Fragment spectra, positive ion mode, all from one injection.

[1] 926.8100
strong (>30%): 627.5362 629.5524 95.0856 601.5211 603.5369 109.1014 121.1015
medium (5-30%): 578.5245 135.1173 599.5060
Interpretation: Tentative composition C59H106NO6+. It comes off at 1667 s.

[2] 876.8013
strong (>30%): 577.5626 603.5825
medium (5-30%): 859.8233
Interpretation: Tentative composition C55H106NO6+. It comes off at 1689 s.

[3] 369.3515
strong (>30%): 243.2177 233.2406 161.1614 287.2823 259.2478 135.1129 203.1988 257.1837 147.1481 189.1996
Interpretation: Tentative composition C27H45+. A better scan would help confirm this. Much of the strong signal is not assigned to this ion. It comes off at 1675 s.

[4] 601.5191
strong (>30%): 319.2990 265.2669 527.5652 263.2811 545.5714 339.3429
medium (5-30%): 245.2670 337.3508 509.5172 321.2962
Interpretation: Tentative composition C39H69O4+. It comes off at 1663 s.

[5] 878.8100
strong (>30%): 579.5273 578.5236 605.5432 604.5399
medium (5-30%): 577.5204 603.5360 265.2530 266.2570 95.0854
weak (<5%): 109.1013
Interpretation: Tentative composition C55H106NO6+. The selected precursor is its M+2 isotope peak. It comes off at 1687 s.

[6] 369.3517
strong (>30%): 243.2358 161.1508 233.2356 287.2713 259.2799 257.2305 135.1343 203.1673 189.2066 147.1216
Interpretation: Tentative composition C27H45+. A better scan would help confirm this. Much of the strong signal is not assigned to this ion. It comes off at 1683 s.

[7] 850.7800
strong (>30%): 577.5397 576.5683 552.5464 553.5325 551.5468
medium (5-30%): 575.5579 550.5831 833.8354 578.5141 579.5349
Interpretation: Tentative composition C53H102NO6+. The selected precursor is its M+2 isotope peak. It comes off at 1667 s.

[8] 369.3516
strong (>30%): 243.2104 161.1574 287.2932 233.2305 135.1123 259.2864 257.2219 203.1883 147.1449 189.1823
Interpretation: Tentative composition C27H45+. Much of the strong signal is not assigned to this ion. It comes off at 1693 s.

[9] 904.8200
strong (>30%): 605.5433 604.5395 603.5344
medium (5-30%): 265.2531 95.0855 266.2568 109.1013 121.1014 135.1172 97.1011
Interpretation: Tentative composition C57H108NO6+. The selected precursor is its M+2 isotope peak. It comes off at 1690 s.

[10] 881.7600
strong (>30%): 599.6156 [C42H79O+] 625.6306 [C44H81O+]
medium (5-30%): 580.6485 579.6278 577.6807 581.6373 606.6603 607.6488 603.6335 600.6178
Interpretation: C55H102NaO6+; most likely C55H102O6 as [M+Na]+. No structure assigned. Likely class: Glycerolipids. A better scan would help confirm this. Confidence 0.90. It comes off at 1691 s.

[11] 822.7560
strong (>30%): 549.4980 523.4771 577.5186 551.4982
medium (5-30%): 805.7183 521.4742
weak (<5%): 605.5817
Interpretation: Composition C51H100NO6+; not identified further. A better scan would help confirm this. It comes off at 1667 s.

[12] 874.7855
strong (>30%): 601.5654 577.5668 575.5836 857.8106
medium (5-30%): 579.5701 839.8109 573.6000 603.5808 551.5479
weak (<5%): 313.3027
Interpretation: Composition C55H104NO6+; not identified further. A better scan would help confirm this. It comes off at 1675 s.

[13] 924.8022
strong (>30%): 603.5610 [C39H73NO3+•] 907.8218 577.5462
medium (5-30%): 625.5669 623.5186 627.5587 [C38H75O6+] 651.5684 605.5812 889.8411 287.2335
Interpretation: Tentative composition C59H106NO6+. Confidence 0.65. It comes off at 1663 s.

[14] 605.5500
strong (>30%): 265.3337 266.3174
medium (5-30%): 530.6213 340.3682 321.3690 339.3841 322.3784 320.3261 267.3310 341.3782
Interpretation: Composition C39H73O4+; not identified further. A better scan would help confirm this. It comes off at 1695 s.

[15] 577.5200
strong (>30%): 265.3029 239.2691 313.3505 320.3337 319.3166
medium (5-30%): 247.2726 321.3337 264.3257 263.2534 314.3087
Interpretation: Composition C37H69O4+; not identified further. A better scan would help confirm this. It comes off at 1669 s.

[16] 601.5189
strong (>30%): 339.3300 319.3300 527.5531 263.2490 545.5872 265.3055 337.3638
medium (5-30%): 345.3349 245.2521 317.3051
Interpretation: Tentative composition C39H69O4+. A better scan would help confirm this. It comes off at 1673 s.

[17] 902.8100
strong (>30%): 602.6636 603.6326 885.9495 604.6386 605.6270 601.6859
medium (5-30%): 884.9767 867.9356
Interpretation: Tentative composition C57H106NO6+. The selected precursor is its M+2 isotope peak. Confidence 0.84. It comes off at 1663 s.

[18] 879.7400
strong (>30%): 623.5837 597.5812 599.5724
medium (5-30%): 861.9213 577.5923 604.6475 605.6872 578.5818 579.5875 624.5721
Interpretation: Composition C55H100NaO6+; not identified further. A better scan would help confirm this. It comes off at 1665 s.

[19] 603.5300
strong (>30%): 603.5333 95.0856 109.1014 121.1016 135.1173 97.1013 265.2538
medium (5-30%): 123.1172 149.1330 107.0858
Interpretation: Candidate ion formulas, none certain: C34H71N2O6+ (86% of fragment height). Fragments with one fitting formula: 149.1330 C11H17+, 135.1173 C10H15+, 123.1172 C9H15+, 121.1016 C9H13+, 109.1014 C8H13+, 107.0858 C8H11+, 97.1013 C7H13+, 95.0856 C7H11+. It comes off at 1665 s.

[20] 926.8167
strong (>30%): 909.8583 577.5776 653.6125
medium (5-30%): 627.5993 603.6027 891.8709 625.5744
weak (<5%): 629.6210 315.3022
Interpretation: Composition C59H108NO6+; not identified further. A better scan would help confirm this. It comes off at 1677 s.

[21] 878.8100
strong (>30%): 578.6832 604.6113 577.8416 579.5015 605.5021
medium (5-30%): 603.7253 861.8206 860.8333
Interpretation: Tentative composition C55H106NO6+. The selected precursor is its M+2 isotope peak. It comes off at 1687 s.

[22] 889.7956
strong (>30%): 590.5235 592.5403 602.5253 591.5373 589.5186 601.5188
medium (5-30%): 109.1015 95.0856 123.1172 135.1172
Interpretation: Fragments with one fitting formula: 135.1172 C10H15+, 123.1172 C9H15+, 109.1015 C8H13+, 95.0856 C7H11+. It comes off at 1670 s.

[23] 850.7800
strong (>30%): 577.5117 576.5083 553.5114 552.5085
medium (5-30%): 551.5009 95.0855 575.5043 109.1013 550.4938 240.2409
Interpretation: Tentative composition C53H102NO6+. The selected precursor is its M+2 isotope peak. It comes off at 1667 s.

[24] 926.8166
strong (>30%): 605.6120 909.8876
medium (5-30%): 627.6093 [C43H79O2+] 625.6282 [C44H81O+] 287.2695 603.6797 [C43H87+]
weak (<5%): 269.2389 891.9750
Interpretation: Tentative composition C59H108NO6+. Confidence 0.74. It comes off at 1687 s.

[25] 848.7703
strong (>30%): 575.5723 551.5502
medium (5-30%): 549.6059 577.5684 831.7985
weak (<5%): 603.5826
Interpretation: Composition C53H102NO6+; not identified further. A better scan would help confirm this. It comes off at 1671 s.

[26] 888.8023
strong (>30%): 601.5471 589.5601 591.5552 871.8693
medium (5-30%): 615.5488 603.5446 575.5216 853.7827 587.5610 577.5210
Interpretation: Tentative composition C56H106NO6+. A better scan would help confirm this. It comes off at 1683 s.

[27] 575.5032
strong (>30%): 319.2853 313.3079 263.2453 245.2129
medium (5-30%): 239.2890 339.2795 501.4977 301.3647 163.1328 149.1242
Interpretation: Composition C37H67O4+; not identified further. A better scan would help confirm this. It comes off at 1671 s.

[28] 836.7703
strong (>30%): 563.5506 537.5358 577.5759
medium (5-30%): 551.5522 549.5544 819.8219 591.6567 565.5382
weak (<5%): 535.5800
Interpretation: Tentative composition C52H102NO6+. A better scan would help confirm this. It comes off at 1679 s.

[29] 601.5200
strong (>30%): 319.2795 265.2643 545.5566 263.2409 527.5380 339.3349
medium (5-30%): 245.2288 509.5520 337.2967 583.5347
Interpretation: Tentative composition C39H69O4+. It comes off at 1696 s.

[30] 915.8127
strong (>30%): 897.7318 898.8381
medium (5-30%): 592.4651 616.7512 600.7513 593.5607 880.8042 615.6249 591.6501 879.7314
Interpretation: Tentative composition C57H107N2O6+. This ion alone may not settle the call. It comes off at 1664 s.

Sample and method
Source: Homo sapiens
MS platform: LTQ Velos ETD
Material: blood plasma
Method: LC-MS/MS lipidomics positive mode
Clinical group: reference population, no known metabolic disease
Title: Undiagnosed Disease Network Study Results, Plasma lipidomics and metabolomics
